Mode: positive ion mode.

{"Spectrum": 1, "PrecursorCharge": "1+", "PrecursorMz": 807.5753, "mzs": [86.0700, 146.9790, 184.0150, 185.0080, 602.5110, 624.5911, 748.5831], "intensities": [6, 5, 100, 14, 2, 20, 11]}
Best ion formula, uncertain: C48H80NaO8+. RT = 30.9 min.
Peaks: m/z 185.0080 C7H5O6+

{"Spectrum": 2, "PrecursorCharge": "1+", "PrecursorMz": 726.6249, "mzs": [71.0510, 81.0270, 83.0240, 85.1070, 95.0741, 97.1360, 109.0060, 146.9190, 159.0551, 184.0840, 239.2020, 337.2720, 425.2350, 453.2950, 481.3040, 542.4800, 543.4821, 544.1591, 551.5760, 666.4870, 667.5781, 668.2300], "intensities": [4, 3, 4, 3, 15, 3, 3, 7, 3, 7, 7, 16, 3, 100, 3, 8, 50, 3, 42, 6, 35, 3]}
Best ion formula, uncertain: C43H84NO7+. This scan alone may not settle the call. RT = 30.9 min

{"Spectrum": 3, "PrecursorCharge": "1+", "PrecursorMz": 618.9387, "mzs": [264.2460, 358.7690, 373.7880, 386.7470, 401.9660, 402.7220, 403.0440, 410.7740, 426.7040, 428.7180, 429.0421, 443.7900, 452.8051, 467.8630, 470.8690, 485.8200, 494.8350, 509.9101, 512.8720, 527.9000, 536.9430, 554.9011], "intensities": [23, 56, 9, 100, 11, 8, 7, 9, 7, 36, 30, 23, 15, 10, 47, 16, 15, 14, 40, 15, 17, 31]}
Reads as inorganic or metal-containing ion. RT = 31.0 min

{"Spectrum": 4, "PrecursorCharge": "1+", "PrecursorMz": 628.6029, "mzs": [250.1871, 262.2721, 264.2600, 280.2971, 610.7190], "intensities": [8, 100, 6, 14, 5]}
Composition C42H78NO2+; not identified further. This scan alone may not settle the call. Some main peaks are unassigned, so the spectrum may be mixed. RT = 30.9 min

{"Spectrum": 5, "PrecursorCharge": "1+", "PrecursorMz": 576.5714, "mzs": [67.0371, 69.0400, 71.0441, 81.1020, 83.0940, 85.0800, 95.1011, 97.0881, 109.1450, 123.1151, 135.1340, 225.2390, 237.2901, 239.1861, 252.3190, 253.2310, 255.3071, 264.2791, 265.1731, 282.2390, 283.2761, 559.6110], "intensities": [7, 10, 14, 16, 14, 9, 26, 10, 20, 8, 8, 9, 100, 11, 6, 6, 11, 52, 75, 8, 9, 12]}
Best ion formula, uncertain: C38H74NO2+. This scan alone may not settle the call. Some main peaks are unassigned, so the spectrum may be mixed. RT = 31.0 min

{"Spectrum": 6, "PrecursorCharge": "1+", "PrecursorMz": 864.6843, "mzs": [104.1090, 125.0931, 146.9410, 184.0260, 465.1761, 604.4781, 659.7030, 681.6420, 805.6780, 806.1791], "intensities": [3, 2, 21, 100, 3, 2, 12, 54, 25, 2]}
Best ion formula, uncertain: C51H95NO7P+. This scan alone may not settle the call. Some main peaks are unassigned, so the spectrum may be mixed. RT = 30.9 min

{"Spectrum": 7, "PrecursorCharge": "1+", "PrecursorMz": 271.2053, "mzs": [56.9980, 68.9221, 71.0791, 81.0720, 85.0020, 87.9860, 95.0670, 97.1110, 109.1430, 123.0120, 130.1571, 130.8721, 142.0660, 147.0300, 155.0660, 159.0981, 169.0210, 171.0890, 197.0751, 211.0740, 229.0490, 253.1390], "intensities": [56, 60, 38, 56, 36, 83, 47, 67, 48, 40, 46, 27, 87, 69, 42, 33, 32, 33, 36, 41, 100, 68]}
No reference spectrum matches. Formula: undetermined. RT = 30.9 min

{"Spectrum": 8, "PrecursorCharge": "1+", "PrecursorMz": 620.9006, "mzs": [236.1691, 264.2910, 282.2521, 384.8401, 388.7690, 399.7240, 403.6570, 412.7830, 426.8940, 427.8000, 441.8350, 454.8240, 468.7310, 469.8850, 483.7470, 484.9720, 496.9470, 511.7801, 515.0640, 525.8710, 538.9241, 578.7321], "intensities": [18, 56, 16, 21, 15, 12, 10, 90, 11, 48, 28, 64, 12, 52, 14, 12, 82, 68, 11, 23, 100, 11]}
Reads as inorganic or metal-containing ion. RT = 30.9 min

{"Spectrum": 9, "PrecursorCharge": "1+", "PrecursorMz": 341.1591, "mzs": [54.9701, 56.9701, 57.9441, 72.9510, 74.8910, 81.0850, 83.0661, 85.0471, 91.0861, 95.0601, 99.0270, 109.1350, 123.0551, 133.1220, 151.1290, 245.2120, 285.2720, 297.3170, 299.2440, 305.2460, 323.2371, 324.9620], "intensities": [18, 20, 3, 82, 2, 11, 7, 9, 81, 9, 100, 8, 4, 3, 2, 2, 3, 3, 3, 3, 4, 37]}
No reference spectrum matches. Formula: undetermined. RT = 31.0 min

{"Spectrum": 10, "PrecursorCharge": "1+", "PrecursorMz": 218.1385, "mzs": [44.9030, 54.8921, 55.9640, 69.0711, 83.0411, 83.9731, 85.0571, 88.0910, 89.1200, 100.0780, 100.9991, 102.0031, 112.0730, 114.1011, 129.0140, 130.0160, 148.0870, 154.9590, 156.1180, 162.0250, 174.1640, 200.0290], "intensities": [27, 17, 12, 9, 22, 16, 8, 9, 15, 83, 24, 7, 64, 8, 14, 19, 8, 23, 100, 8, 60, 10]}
Best ion formula, uncertain: C10H20NO4+. Some main peaks are unassigned, so the spectrum may be mixed. RT = 30.9 min

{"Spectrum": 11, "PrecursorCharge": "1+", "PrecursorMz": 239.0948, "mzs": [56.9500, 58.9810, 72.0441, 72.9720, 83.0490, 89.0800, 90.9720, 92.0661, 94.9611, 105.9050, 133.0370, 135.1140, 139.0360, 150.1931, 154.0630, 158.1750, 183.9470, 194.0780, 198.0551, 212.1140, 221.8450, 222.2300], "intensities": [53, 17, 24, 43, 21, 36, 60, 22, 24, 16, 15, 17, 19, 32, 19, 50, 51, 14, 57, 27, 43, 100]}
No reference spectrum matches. Formula: undetermined. RT = 30.9 min

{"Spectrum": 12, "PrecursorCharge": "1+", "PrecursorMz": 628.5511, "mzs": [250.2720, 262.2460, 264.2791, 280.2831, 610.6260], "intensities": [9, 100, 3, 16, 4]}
Best ion formula, uncertain: C37H74NO6+. Some main peaks are unassigned, so the spectrum may be mixed. RT = 31.0 min

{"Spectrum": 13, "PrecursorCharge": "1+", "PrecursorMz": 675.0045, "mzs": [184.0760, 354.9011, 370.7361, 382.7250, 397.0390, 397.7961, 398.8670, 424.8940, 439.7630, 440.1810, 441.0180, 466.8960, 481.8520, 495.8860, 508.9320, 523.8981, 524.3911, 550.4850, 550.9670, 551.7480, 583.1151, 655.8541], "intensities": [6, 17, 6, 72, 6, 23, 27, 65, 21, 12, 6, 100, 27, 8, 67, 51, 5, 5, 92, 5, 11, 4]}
Reads as inorganic or metal-containing ion. RT = 31.0 min

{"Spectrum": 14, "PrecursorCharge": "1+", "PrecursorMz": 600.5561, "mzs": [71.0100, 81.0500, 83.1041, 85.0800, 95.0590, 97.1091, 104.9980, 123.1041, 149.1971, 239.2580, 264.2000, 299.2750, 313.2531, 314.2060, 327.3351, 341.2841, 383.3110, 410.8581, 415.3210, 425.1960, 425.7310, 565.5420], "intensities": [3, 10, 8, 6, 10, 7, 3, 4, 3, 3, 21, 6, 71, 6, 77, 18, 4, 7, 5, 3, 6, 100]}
Tentatively the lipid Cer 36:0;O4 (C36H73NO5, [M+H]+). RT = 31.0 min

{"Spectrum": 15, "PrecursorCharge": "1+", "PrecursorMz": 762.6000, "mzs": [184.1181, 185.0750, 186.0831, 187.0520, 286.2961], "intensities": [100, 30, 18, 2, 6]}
Best ion formula, uncertain: C42H85NO8P+. Some main peaks are unassigned, so the spectrum may be mixed. RT = 30.9 min

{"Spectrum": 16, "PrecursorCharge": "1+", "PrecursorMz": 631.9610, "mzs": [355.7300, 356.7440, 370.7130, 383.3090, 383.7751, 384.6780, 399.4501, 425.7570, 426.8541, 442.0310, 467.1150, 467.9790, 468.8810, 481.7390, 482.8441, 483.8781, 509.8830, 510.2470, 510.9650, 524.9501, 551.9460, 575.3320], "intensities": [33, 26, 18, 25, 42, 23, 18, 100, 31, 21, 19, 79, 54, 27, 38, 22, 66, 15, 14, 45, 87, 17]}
Reads as inorganic or metal-containing ion. RT = 30.9 min

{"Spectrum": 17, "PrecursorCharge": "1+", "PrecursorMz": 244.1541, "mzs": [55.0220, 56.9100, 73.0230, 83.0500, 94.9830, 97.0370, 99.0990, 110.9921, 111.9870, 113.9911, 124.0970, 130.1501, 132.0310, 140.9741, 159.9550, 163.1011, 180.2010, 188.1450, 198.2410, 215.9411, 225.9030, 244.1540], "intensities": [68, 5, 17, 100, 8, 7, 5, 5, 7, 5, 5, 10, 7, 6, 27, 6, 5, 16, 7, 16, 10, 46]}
Best ion formula, uncertain: C12H22NO4+. This scan alone may not settle the call. Some main peaks are unassigned, so the spectrum may be mixed. RT = 31.0 min

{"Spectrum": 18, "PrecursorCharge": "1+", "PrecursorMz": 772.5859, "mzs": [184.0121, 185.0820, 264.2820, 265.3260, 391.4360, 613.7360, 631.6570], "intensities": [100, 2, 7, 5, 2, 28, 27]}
Best ion formula, uncertain: C43H83NO8P+. Class: Glycerophospholipids. RT = 30.9 min

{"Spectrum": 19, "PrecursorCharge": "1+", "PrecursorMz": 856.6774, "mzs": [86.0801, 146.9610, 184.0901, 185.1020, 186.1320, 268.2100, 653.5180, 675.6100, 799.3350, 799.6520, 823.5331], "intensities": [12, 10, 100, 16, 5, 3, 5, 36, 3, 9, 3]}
Best ion formula, uncertain: C49H95NO8P+. This scan alone may not settle the call. RT = 30.9 min

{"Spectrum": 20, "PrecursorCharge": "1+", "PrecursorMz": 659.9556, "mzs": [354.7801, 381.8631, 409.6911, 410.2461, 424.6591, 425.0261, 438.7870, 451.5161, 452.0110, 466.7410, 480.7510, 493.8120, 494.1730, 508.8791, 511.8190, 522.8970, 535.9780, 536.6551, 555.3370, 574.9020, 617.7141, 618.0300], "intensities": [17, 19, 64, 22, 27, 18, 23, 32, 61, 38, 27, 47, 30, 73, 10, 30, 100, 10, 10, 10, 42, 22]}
Reads as inorganic or metal-containing ion. RT = 30.9 min

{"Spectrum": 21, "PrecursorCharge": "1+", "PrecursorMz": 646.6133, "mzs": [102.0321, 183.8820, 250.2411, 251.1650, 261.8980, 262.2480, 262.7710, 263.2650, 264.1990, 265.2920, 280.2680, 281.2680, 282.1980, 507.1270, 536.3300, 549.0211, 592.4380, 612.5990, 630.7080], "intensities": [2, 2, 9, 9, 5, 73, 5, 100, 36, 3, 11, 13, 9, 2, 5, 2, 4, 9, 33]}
Best ion formula, uncertain: C42H80NO3+. Some main peaks are unassigned, so the spectrum may be mixed. RT = 31.0 min

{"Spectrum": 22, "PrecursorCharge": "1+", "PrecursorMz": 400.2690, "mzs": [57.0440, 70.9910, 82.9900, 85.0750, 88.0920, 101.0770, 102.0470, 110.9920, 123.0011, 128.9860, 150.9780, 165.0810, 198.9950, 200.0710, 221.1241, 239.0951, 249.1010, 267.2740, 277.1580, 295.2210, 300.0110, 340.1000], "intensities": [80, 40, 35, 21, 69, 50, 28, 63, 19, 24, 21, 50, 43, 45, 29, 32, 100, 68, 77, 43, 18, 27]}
Best ion formula, uncertain: C21H38NO6+. This scan alone may not settle the call. Some main peaks are unassigned, so the spectrum may be mixed. RT = 30.9 min

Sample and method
Sample origin: Homo sapiens
Acquired on: Orbitrap Eclipse
Material: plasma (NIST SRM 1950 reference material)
Method: MS/MS in quadrupole linear ion trap
Data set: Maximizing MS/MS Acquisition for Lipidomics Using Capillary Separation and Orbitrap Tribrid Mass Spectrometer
Keywords: lipidomics, nanoLC, tribrid instrument
